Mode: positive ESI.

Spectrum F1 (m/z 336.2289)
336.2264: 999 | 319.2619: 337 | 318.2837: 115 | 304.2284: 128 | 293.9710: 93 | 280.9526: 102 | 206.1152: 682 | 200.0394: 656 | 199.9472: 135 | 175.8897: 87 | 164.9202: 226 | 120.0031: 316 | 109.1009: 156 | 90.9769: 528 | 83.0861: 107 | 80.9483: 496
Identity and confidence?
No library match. No confident formula. Small ions: 109.1009 C8H13+, 83.0861 C6H11+. tR 82 s. Collision energy 25.

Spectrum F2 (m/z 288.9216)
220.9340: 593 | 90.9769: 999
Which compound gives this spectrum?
Likely inorganic or metal-containing ion. Estimated probability 0.80. tR 80 s. Collision energy 25.

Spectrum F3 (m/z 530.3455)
485.2905: 51 = C29H41O6+ loss of C2H7N | 337.1985: 42 | 189.1117: 266 = C9H17O4+ | 171.1013: 255 = C9H15O3+ | 153.0906: 85 = C9H13O2+ | 149.0958: 240 = C10H13O+ | 133.1010: 999 = C10H13+ | 111.0804: 49 = C7H11O+ | 85.0652: 54 = C5H9O+
Which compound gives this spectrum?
Ion C31H48NO6+, likely [M+NH4]+ of C31H44O6; structure open. Estimated probability 0.89. tR 84 s. Collision energy 25.

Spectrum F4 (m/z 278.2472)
278.2481: 999 = precursor | 261.2209: 688 = C18H29O+ loss of NH3 | 260.1653: 62 | 243.2103: 283 = C18H27+ loss of H2O + NH3 | 177.1632: 108 = C13H21+ loss of C5H11NO | 173.1328: 74 | 163.1484: 149 = C12H19+ loss of C6H13NO | 151.1480: 84 = C11H19+ loss of C7H13NO | 149.1325: 111 = C11H17+ loss of C7H15NO | 149.0232: 99 | 147.1165: 66 = C11H15+ loss of C7H17NO | 137.1324: 117 = C10H17+ loss of C8H15NO | 135.1168: 127 = C10H15+ loss of C8H17NO | 123.1169: 152 = C9H15+ loss of C9H17NO | 121.1012: 114 = C9H13+ loss of C9H19NO | 109.1012: 189 = C8H13+ loss of C10H19NO | 107.0858: 91 = C8H11+ loss of C10H21NO | 95.0859: 227 = C7H11+ loss of C11H21NO | 93.0701: 77 = C7H9+ loss of C11H23NO | 90.9771: 156 | 81.0703: 213 = C6H9+ loss of C12H23NO | 80.9483: 723
Identity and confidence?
Composition C18H32NO+; not identified further. Estimated probability 0.96. tR 80 s. Collision energy 25.

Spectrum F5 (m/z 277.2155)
277.2151: 999 = precursor | 259.2047: 103 | 259.0743: 43 | 241.1936: 68 | 233.0579: 40 | 231.2095: 46 | 207.1368: 40 | 193.0643: 119 | 161.1315: 41 | 151.1109: 44 = C10H15O+ loss of C8H14O | 149.1317: 53 = C11H17+ loss of C7H12O2 | 147.1160: 47 = C11H15+ loss of C7H14O2 | 137.0591: 41 = C8H9O2+ loss of C10H20 | 135.1166: 103 = C10H15+ loss of C8H14O2 | 133.1014: 55 = C10H13+ loss of C8H16O2 | 121.1012: 72 = C9H13+ loss of C9H16O2 | 107.0852: 52 = C8H11+ loss of C10H18O2 | 95.0858: 63 = C7H11+ loss of C11H18O2 | 93.0702: 64 = C7H9+ loss of C11H20O2 | 90.9766: 49 | 81.0704: 61 = C6H9+ loss of C12H20O2 | 81.0336: 37 = C5H5O+ loss of C13H24O
Which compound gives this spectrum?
Composition C18H29O2+; not identified further. This scan alone may not settle the call. Estimated probability 0.98. tR 80 s. Collision energy 25.

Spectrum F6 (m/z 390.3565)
390.3566: 999 = precursor | 372.3462: 8 | 328.3205: 122 = C20H42NO2+ loss of C2H6O2 | 284.2945: 51 = C18H38NO+ loss of C4H10O3 | 182.0834: 7
Best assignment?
Ion formula probably C22H48NO4+. Estimated probability 0.60. tR 84 s. Collision energy 25.
Candidates for C22H47NO4 [M+H]+, with the chance of each: CCCCCCCCCCCCCCN(CCOCCO)CCOCCO (0.26); not listed (0.74)

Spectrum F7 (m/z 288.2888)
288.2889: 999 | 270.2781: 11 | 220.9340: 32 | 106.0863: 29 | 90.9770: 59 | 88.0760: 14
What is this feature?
Ion formula probably C17H38NO2+. tR 79 s. Collision energy 25.

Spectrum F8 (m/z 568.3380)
568.3383: 43 = precursor | 184.0729: 999 = C5H15NO4P+ | 104.1072: 42 = C5H14NO+
Identity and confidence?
Probably LPC 22:6, C30H50NO7P, as [M+H]+. Estimated probability 0.84. tR 81 s. Collision energy 25.

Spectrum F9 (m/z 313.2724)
313.2729: 999 = precursor | 271.2258: 109 | 257.2467: 50 = C16H33O2+ loss of C3H4O | 248.9005: 62 | 239.2368: 32 = C16H31O+ loss of C3H6O2 | 235.2055: 39 = C16H27O+ loss of C3H10O2 | 217.1948: 29 = C16H25+ loss of C3H12O3 | 198.1273: 206 | 137.1318: 33 = C10H17+ loss of C9H20O3 | 123.1168: 38 = C9H15+ loss of C10H22O3 | 121.1011: 26 = C9H13+ loss of C10H24O3 | 111.1166: 29 = C8H15+ | 109.1014: 100 = C8H13+ | 97.1013: 39 = C7H13+ | 96.9217: 37 | 95.0856: 122 = C7H11+ | 91.0545: 277 = C7H7+ | 90.9772: 69 | 85.1016: 93 = C6H13+ | 85.0287: 80 = C4H5O2+ | 83.0859: 72 = C6H11+ | 81.0704: 83 = C6H9+
Which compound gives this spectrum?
A weak lead: MG 16:0, C19H38O4, [M+H-H2O]+. Estimated probability 0.52. tR 78 s. Collision energy 25.

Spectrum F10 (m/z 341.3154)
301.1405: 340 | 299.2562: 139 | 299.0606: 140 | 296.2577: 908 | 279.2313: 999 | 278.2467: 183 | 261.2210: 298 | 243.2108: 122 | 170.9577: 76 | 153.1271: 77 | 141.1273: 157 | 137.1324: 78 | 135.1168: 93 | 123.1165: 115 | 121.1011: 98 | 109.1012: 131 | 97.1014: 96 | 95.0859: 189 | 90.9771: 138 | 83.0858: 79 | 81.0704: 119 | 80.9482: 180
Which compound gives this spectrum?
Ion formula probably C20H41N2O2+. Another ion of the same compound would help confirm this. Some main peaks are unassigned, so the spectrum may be mixed. tR 82 s. Collision energy 25.

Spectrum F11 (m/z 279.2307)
279.2313: 999 = precursor | 261.2205: 202 | 243.2102: 110 = C18H27+ loss of 2 H2O | 153.1272: 62 = C10H17O+ loss of C8H14O | 149.0231: 235 | 147.1166: 81 = C11H15+ loss of C7H16O2 | 141.1271: 92 = C9H17O+ loss of C9H14O | 137.1323: 60 = C10H17+ loss of C8H14O2 | 135.1166: 103 = C10H15+ loss of C8H16O2 | 127.1116: 134 = C8H15O+ loss of C10H16O | 123.1168: 110 = C9H15+ loss of C9H16O2 | 121.1013: 121 = C9H13+ loss of C9H18O2 | 119.0853: 53 = C9H11+ loss of C9H20O2 | 109.1013: 181 = C8H13+ loss of C10H18O2 | 107.0857: 74 = C8H11+ loss of C10H20O2 | 99.0806: 75 = C6H11O+ loss of C12H20O | 95.0858: 206 = C7H11+ loss of C11H20O2 | 93.0702: 57 = C7H9+ loss of C11H22O2 | 90.9769: 74 | 83.0859: 47 = C6H11+ loss of C12H20O2 | 81.0703: 206 = C6H9+ loss of C12H22O2 | 80.9482: 361
Which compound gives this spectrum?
Composition C18H31O2+; not identified further. Estimated probability 1.00. tR 79 s. Collision energy 25.

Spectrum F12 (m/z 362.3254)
362.3253: 999 = precursor | 344.3170: 8 = C20H42NO3+ loss of H2O | 300.2890: 114 = C18H38NO2+ loss of C2H6O2 | 294.8771: 7 | 270.2794: 7 = C17H36NO+ loss of C3H8O3 | 256.2628: 49 = C16H34NO+ loss of C4H10O3 | 247.9809: 6 | 226.0446: 9 | 164.9204: 6 | 164.0293: 13 | 96.9219: 5 | 90.9767: 8
What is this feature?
Ion C20H44NO4+, likely [M+H]+ of C20H43NO4; structure open. Estimated probability 0.85. tR 76 s. Collision energy 25.
Candidates for C20H43NO4 [M+H]+, with the chance of each: CCCCCCCCCCCCN(CCOCCO)CCOCCO (0.36); not listed (0.64)

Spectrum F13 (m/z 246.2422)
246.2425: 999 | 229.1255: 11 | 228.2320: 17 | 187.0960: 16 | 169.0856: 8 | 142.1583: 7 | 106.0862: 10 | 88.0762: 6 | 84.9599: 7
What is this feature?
Ion formula probably C14H32NO2+. tR 76 s. Collision energy 25.

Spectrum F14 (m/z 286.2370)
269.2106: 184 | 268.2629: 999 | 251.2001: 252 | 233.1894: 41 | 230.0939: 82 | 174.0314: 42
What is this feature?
Ion formula probably C16H32NO3+. tR 81 s. Collision energy 25.

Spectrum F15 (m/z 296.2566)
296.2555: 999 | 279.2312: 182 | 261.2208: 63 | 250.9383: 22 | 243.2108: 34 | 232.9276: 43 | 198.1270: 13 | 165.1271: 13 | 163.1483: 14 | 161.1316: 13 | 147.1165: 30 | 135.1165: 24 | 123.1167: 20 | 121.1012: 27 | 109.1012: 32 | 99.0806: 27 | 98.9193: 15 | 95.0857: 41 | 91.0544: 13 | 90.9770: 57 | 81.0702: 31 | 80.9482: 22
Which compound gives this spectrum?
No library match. No confident formula. Neutral losses: NH3 to 279.2312, H2O + NH3 to 261.2208. Small ions: 165.1271 C11H17O+, 163.1483 C12H19+, 135.1165 C10H15+, 123.1167 C9H15+, 121.1012 C9H13+, 109.1012 C8H13+, 99.0806 C6H11O+, 95.0857 C7H11+, 91.0544 C7H7+, 81.0702 C6H9+. tR 73 s. Collision energy 25.

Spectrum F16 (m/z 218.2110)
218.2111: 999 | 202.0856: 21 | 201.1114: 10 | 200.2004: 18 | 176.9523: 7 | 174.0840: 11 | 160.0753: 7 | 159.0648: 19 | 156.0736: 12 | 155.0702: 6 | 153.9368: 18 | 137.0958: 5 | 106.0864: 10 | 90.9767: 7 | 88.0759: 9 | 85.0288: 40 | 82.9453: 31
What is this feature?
Composition C12H28NO2+; not identified further. This scan alone may not settle the call. The spectrum may be mixed. tR 73 s. Collision energy 25.

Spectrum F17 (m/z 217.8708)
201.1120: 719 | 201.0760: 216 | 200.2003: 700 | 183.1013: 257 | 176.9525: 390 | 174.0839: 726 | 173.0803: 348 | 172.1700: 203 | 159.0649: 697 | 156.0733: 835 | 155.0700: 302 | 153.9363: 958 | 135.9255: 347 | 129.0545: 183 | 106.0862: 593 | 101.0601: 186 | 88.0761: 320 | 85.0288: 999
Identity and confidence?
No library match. No confident formula. tR 82 s. Collision energy 25.

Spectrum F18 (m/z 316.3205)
316.3203: 999 = precursor | 298.2736: 8 | 280.2630: 57 | 256.2638: 9 = C16H34NO+ loss of C3H8O | 250.9388: 8 | 250.2521: 7 | 232.9278: 16 | 106.0864: 79 | 88.0761: 16 | 87.0447: 7 = C4H7O2+ | 85.1016: 9 = C6H13+
Which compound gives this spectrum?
Ion formula probably C19H42NO2+. Estimated probability 0.77. tR 78 s. Collision energy 25.

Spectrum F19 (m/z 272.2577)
272.2577: 614 = precursor | 254.2472: 999 = C16H32NO+ loss of H2O
Which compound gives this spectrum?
Ion C16H34NO2+, likely [M+H]+ of C16H33NO2; structure open. Estimated probability 0.78. tR 81 s. Collision energy 25.
Candidates for C16H33NO2 [M+H]+, with the chance of each: CCCCCCCCCCCCN1CCOC(O)C1 (in silico) (0.11); not listed (0.89)

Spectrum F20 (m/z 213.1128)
213.1127: 999 = precursor | 197.0943: 417 = C12H11N3+• | 196.0866: 125 = C12H10N3+ loss of NH3 | 195.1364: 30 | 195.1010: 19 | 177.1273: 19 | 177.0906: 56 | 153.0906: 22 | 88.0760: 115 | 82.9452: 18
What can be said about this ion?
Ion C12H13N4+, likely [M+H]+ of C12H12N4; structure open. Estimated probability 0.86. tR 80 s. Collision energy 25.
Candidates for C12H12N4 [M+H]+, with the chance of each: carbazole-3,6,9-triamine, Nc1ccc2c(c1)c1cc(N)ccc1n2N (0.12); carbazole-2,7,9-triamine, Nc1ccc2c3ccc(N)cc3n(N)c2c1 (0.10); 5,10-dihydrophenazine-2,8-diamine, Nc1ccc2c(c1)Nc1cc(N)ccc1N2 (0.05); biphenylene-2,3,6,7-tetramine, Nc1cc2c(cc1N)-c1cc(N)c(N)cc1-2 (0.05); not listed (0.68)

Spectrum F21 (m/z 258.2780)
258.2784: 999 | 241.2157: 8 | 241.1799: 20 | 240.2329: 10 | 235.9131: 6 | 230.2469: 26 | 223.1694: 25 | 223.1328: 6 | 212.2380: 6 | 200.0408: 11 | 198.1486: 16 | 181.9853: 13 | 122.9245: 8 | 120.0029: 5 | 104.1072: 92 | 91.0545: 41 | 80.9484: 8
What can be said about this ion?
Ion formula probably C16H36NO+. tR 74 s. Collision energy 25.

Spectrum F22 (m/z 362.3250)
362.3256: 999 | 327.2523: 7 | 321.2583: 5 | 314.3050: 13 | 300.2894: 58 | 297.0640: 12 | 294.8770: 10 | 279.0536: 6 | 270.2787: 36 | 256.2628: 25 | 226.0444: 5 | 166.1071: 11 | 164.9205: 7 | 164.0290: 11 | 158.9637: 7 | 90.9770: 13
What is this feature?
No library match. No confident formula. tR 83 s. Collision energy 25.

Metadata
Organism or sample type: Homo sapiens
MS platform: ABI Sciex 6600 TripleTOF
Run details: genotype: circLARP2 knockout; material: Cultured cells; strain: PLC/PRF/5 (PLC) hepatocellular carcinoma cell line; chromatography: HILIC; ACQUITY UPLC BEH Amide (100 x 2.1mm,1.7um)
Title: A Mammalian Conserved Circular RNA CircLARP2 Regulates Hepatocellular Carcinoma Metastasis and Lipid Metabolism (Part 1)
